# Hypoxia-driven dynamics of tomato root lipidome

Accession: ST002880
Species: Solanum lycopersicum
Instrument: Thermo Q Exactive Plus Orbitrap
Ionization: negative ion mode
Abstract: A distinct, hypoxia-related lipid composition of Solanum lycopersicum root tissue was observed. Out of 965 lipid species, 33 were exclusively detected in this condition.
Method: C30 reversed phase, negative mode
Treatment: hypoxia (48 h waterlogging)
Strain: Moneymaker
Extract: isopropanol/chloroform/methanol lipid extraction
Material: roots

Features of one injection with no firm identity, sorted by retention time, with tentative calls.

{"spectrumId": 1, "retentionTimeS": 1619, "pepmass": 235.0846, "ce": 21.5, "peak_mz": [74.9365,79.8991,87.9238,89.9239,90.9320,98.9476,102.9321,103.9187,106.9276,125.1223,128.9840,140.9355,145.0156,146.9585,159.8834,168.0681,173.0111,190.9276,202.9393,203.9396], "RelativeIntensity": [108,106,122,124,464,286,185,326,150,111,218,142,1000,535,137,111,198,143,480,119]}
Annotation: Likely inorganic or metal-containing ion. This scan alone may not settle the call.

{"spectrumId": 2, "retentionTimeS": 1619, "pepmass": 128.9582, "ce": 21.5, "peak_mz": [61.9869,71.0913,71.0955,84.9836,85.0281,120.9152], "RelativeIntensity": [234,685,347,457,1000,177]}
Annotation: Likely inorganic or metal-containing ion. This scan alone may not settle the call. The spectrum may be mixed.

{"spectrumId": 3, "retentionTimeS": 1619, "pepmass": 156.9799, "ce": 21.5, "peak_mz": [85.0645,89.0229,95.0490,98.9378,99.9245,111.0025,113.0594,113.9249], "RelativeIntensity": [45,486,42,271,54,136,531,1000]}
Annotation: Likely inorganic or metal-containing ion. This scan alone may not settle the call. The spectrum may be mixed.
